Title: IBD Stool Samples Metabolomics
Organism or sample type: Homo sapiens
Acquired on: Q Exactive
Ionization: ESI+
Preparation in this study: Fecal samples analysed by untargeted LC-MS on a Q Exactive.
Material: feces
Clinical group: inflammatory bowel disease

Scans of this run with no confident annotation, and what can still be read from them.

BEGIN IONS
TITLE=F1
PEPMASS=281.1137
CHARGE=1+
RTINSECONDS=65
60.0449 73 C2H6NO+
88.0395 39 C3H6NO2+
91.0544 11 C7H7+
102.0551 55 C4H8NO2+
114.0554 12 C5H8NO2+
120.0811 100 C8H10N+
121.0846 17
130.0502 48 C5H8NO3+
136.0624 23
142.0501 33 C6H8NO3+
154.0500 12 C7H8NO3+
166.0866 74 C9H12NO2+
175.0870 33 C10H11N2O+
200.0713 30 C12H10NO2+ loss of CH7NO3
235.1079 12 C12H15N2O3+ loss of CH2O2
238.0712 17 C11H12NO5+ loss of C2H5N
246.0762 19 C13H12NO4+ loss of H2O + NH3
281.1137 13 precursor
END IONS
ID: [M+H]+ of C13H16N2O5; a weak lead is Asp-Phe, NC(CC(=O)O)C(=O)NC(Cc1ccccc1)C(=O)O or something close to it. Confidence 0.63.
Chance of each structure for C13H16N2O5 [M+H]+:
Asp-Phe, NC(CC(=O)O)C(=O)NC(Cc1ccccc1)C(=O)O (63%)
other (37%)

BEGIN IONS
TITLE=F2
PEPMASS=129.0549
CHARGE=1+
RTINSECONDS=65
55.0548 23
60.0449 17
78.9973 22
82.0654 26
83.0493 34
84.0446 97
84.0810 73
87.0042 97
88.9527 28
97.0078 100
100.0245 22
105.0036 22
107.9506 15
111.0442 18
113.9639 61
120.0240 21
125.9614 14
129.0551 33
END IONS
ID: Mass differences fit H2O to 111.0442, CH2O2 to 83.0493, C2H2O3 to 55.0548. Small ions: 111.0442 C6H7O2+, 84.0446 C4H6NO+, 83.0493 C5H7O+, 60.0449 C2H6NO+, 55.0548 C4H7+. Often a marker: 84.0446 (glutamate or glutamine fragment); isomers are possible. No confident formula. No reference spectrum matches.

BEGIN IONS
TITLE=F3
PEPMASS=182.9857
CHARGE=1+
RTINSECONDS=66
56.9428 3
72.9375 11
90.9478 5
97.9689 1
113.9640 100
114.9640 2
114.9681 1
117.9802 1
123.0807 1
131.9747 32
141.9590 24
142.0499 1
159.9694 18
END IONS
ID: Likely inorganic or metal-containing ion. Confidence 0.80.

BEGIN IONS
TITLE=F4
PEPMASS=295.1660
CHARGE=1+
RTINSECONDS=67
69.0703 6 C5H9+
70.0655 4 C4H8N+
84.0446 30 C4H6NO+
84.0809 6 C5H10N+
86.0966 100 C5H12N+
90.9769 4
102.0551 12 C4H8NO2+
120.0811 74 C8H10N+
121.0842 5
129.1026 4 C6H13N2O+
136.0761 6 C8H10NO+
164.0934 14
165.0549 5 C9H9O3+
166.0866 65 C9H12NO2+
182.0821 7 C9H12NO3+
231.1129 36 C13H15N2O2+ loss of C2H8O2
277.1187 25
278.1224 6
END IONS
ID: [M+H]+ of C15H22N2O4; a weak lead is H-Leu-Tyr-OH, CC(C)CC(N)C(=O)NC(Cc1ccc(O)cc1)C(=O)O or something close to it. Likely class: Carboxylic acids and derivatives. Confidence 0.53.
Chance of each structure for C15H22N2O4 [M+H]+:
H-Leu-Tyr-OH, CC(C)CC(N)C(=O)NC(Cc1ccc(O)cc1)C(=O)O (53%)
Ile-Tyr, CCC(C)C(N)C(=O)NC(Cc1ccc(O)cc1)C(=O)O (11%)
other (36%)

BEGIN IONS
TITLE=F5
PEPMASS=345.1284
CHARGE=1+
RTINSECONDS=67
70.0656 10 C4H8N+
72.0811 18 C4H10N+
84.0811 8 C5H10N+
86.0966 11 C5H12N+
89.0598 8 C4H9O2+
91.8896 8
127.0394 13 C6H7O3+
129.1026 6 C6H13N2O+
132.0450 7 C8H6NO+
136.0762 93 C8H10NO+
137.0795 8
167.0816 7 C8H11N2O2+
223.8460 6
259.1198 11
302.1242 8 C13H20NO7+ loss of HNCO
304.9997 7
328.1168 7
345.1307 100 precursor
END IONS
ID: Ion formula probably C14H21N2O8+. The call may need more than this one scan. Confidence 0.55.
Chance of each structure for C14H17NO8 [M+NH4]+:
Acetaminophen glucuronide, CC(=O)Nc1ccc(OC2OC(C(=O)O)C(O)C(O)C2O)cc1 (52%)
other (48%)

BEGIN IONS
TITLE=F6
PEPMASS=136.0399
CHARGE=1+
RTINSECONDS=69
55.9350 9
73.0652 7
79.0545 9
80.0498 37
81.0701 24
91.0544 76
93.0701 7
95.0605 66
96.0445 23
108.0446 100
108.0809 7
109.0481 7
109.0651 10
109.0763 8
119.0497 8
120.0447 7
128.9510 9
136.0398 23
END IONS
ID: Ion formula probably C7H6NO2+.

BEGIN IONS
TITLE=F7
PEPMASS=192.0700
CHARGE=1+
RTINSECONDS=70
56.0500 29 C3H6N+
61.0112 20 C2H5S+
98.0602 51 C5H8NO+ loss of C2H6O2S
102.0552 13 C4H8NO2+ loss of C3H6OS
104.0530 78 C4H10NS+ loss of C3H4O3
119.0496 100
128.0198 18
133.0323 27 C5H9O2S+ loss of C2H5NO
137.0601 12
144.0660 91 C6H10NO3+ loss of CH4S
147.0506 21
147.1175 11
150.0587 42 C5H12NO2S+ loss of C2H2O
170.0668 29
170.9733 22
174.0225 11
174.9531 17
175.0760 10
END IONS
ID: Tentatively N-acetyl-dl-methionine, CSCCC(NC(C)=O)C(=O)O (C7H13NO3S, [M+H]+). Likely class: Carboxylic acids and derivatives. Confidence 0.53.
Chance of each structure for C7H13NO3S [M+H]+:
N-acetyl-dl-methionine, CSCCC(NC(C)=O)C(=O)O (53%)
other (47%)

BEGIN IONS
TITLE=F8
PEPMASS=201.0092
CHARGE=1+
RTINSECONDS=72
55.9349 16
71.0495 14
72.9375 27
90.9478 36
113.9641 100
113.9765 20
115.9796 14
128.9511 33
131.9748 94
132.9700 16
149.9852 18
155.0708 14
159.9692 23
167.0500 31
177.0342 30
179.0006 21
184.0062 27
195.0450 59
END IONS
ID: Likely inorganic or metal-containing ion. Confidence 0.80.

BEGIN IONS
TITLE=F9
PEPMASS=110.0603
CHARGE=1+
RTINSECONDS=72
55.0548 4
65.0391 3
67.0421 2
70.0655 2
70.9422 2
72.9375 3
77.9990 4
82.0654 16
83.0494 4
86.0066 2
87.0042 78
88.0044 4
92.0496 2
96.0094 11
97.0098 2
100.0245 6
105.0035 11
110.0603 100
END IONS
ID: Ion formula C6H8NO+; adduct and structure open. This scan alone may not settle the call.

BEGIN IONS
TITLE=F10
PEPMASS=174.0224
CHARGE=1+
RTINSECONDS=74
70.0657 5 C4H8N+
71.0496 6 C4H7O+
86.0061 100 C3H4NS+ loss of C3H4O3
86.0966 5
87.0443 15 C4H7O2+ loss of C2HNOS
100.1123 12
106.9922 6
122.0196 6
125.0029 17
128.0169 86 C5H6NOS+ loss of CH2O2
128.0711 6
128.1440 10
129.0204 6
132.0119 54 C4H6NO2S+ loss of C2H2O
149.9408 8
150.0146 7
151.9378 8
174.0223 56 precursor
END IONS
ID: Ion C6H8NO3S+, likely [M+H]+ of C6H7NO3S; structure open. Confidence 0.89.
Chance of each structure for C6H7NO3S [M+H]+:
CC(=O)C1=NC(C(=O)O)CS1 (in silico) (17%)
7-oxo-4-thia-1-azabicyclo[3.2.0]heptane-2-carboxylic acid, O=C(O)C1CSC2CC(=O)N21 (11%)
7-oxo-4-thia-1-azabicyclo[3.2.0]heptane-3-carboxylic acid, O=C(O)C1CN2C(=O)CC2S1 (4%)
other (68%)

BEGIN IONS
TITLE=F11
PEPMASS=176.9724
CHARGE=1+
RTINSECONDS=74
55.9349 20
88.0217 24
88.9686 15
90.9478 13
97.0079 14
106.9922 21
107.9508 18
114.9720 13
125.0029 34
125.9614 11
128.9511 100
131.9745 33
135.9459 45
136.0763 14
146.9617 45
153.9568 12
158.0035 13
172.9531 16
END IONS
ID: Likely inorganic or metal-containing ion. Confidence 0.80.

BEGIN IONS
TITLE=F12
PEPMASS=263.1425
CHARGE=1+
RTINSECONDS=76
72.0812 5 C4H10N+
73.0538 3
84.0809 4
86.0966 100 C5H12N+
87.1001 6
110.1256 3
125.0235 3
132.0812 3
133.0847 3
144.0810 4 C10H10N+
150.0590 14 C5H12NO2S+
160.0428 5 C6H10NO2S+
161.0969 3
166.0504 7
219.1865 3
245.0565 5
245.0932 9
263.1418 9 precursor
END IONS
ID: Likely Leu-met, CSCCC(NC(=O)C(N)CC(C)C)C(=O)O or a close isomer (C11H22N2O3S, [M+H]+). Confidence 0.71.
Chance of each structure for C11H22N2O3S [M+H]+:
Leu-met, CSCCC(NC(=O)C(N)CC(C)C)C(=O)O (37%)
H-Ile-Met-OH, CCC(C)C(N)C(=O)NC(CCSC)C(=O)O (6%)
other (57%)

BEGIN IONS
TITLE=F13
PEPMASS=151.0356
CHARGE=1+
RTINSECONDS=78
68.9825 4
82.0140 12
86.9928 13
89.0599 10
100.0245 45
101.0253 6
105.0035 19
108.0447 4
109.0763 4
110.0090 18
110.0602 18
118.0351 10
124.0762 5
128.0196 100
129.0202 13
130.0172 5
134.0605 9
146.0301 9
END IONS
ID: Likely magnesium adduct ion: MgC5H7N2O2+. Confidence 0.79.

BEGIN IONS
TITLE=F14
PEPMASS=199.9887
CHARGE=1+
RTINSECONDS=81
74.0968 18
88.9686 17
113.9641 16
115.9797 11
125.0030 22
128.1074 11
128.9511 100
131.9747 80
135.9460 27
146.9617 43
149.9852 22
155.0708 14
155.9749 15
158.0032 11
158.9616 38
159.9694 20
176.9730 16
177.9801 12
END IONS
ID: Likely inorganic or metal-containing ion. Confidence 0.80.

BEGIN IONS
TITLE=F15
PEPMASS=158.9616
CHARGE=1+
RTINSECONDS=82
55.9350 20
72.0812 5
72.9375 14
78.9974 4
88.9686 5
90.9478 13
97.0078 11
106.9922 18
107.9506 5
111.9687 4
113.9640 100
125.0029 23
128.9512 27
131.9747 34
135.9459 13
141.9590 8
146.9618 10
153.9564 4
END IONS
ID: Likely inorganic or metal-containing ion. Confidence 0.80.

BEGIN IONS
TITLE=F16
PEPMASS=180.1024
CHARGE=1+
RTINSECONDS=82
70.9422 3
88.9525 3
93.0700 3
111.9686 43
120.0811 100 C8H10N+ loss of C2H4O2
121.0651 4 C8H9O+ loss of C2H5NO
121.0847 8
129.9793 13
135.0809 4 C9H11O+ loss of CH3NO
136.0764 6 C8H10NO+ loss of C2H4O
139.9638 12
157.9742 9
162.0553 6
162.0914 3
163.0756 5 C10H11O2+ loss of NH3
164.0711 4 C9H10NO2+ loss of CH4
166.0741 4
180.1025 10 precursor
END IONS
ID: Likely Methyl l-phenylalaninate, COC(=O)C(N)Cc1ccccc1 or a close isomer (C10H13NO2, [M+H]+). Confidence 0.88.
Chance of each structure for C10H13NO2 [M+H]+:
Methyl l-phenylalaninate, COC(=O)C(N)Cc1ccccc1 (48%)
other (52%)

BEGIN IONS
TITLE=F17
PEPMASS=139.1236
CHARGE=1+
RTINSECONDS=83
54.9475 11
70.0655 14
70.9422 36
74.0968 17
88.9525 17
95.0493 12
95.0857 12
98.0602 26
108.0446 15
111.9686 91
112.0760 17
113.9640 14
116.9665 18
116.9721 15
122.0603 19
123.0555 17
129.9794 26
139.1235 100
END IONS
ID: Ion formula probably C8H15N2+. Possibly formed in the source. Some main peaks are unassigned, so the spectrum may be mixed.

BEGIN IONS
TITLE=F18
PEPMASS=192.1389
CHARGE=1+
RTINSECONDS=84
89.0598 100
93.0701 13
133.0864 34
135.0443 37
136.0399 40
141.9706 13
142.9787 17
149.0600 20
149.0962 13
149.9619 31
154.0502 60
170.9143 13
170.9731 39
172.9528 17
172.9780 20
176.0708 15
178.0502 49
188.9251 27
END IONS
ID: Ion formula C12H18NO+; adduct and structure open. This scan alone may not settle the call. Some main peaks are unassigned, so the spectrum may be mixed.

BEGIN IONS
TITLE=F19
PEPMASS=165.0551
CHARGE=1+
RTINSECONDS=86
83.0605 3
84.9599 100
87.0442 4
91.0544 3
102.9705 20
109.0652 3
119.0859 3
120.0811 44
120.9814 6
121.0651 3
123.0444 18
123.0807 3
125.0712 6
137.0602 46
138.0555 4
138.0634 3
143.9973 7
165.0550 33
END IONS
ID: Mass differences fit CO to 137.0602, C2H2O to 123.0444. Small ions: 137.0602 C8H9O2+, 123.0444 C7H7O2+. No confident formula. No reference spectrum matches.

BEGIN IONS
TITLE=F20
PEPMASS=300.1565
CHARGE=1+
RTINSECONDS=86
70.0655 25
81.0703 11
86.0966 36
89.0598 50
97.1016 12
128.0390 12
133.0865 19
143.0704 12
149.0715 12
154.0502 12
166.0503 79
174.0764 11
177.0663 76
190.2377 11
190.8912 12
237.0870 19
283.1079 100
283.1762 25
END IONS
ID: Small ions: 154.0502 C7H8NO3+, 143.0704 C7H11O3+, 133.0865 C6H13O3+, 97.1016 C7H13+, 89.0598 C4H9O2+, 86.0966 C5H12N+, 81.0703 C6H9+, 70.0655 C4H8N+. Often a marker: 133.0865 (polyethylene glycol unit), 89.0598 (polyethylene glycol unit), 86.0966 (leucine or isoleucine immonium); isomers are possible. No confident formula. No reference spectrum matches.

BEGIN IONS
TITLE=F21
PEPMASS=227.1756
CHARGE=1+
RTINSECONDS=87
55.0548 7 C4H7+
70.0656 6 C4H8N+
86.0966 28 C5H12N+
90.9769 16
95.0857 8 C7H11+
100.1122 100 C6H14N+
107.0858 7 C8H11+
109.0651 7 C7H9O+
116.0709 39 C5H10NO2+
128.9514 6
130.0868 8 C6H12NO2+ loss of C6H11N
149.0599 18
163.0757 7
163.9405 13
191.0712 7
209.0815 6
209.1653 28 C12H21N2O+ loss of H2O
227.1756 46 precursor
END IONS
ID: Ion C12H23N2O2+, likely [M+H]+ of C12H22N2O2; structure open. Confidence 0.82.
Chance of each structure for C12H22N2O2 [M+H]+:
1,8-diazacyclotetradecane-2,7-dione, O=C1CCCCC(=O)NCCCCCCN1 (6%)
Cyclo(L-leucyl-leucyl), CC(C)CC1NC(=O)C(CC(C)C)NC1=O (5%)
other (89%)

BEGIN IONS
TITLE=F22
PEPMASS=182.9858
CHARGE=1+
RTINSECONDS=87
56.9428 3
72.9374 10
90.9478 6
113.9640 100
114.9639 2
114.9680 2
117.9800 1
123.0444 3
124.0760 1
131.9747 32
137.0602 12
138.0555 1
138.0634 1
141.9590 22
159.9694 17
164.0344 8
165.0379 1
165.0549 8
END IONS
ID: Likely inorganic or metal-containing ion. Confidence 0.80.

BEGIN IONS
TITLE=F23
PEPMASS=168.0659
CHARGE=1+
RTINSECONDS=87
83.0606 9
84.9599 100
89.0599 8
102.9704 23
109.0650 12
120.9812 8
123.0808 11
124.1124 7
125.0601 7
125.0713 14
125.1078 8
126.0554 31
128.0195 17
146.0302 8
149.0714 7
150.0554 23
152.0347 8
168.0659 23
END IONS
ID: Ion C8H10NO3+, likely [M+H]+ of C8H9NO3; structure open. Some main peaks are unassigned, so the spectrum may be mixed.

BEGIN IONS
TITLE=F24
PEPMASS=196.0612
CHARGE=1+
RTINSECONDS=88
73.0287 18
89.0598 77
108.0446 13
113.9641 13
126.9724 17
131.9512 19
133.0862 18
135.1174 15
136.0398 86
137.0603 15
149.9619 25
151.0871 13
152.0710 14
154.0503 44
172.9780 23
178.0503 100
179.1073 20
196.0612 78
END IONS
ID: Likely N-Acetyl Mesalazine, CC(=O)Nc1ccc(O)c(C(=O)O)c1 (C9H9NO4, [M+H]+).

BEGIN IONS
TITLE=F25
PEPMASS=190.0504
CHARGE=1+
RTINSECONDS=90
72.0447 7
81.0702 7
105.9633 6
109.0653 6
119.0496 15 C8H7O+ loss of C2HNO2
120.0811 6
128.0197 8
129.0108 6
130.0655 7
146.0606 5 C9H8NO+ loss of CO2
146.9768 8
155.0703 6
162.0552 100 C9H8NO2+ loss of CO
162.0918 5
163.0586 10
167.9778 8
172.9561 24
190.0504 83 precursor
END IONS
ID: Tentatively Kynurenic acid, O=C(O)c1cc(=O)c2ccccc2[nH]1 (C10H7NO3, [M+H]+). Confidence 0.56.
Chance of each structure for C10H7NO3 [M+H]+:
Kynurenic acid, O=C(O)c1cc(=O)c2ccccc2[nH]1 (56%)
2,8b-dihydro-1aH-oxireno[2,3-a][3]benzazepine-3,4-dione, O=C1NC2OC2c2ccccc2C1=O (9%)
oxepino[4,5-b]pyridine-3-carboxylic acid, O=C(O)c1cnc2c(c1)C=COC=C2 (4%)
other (31%)
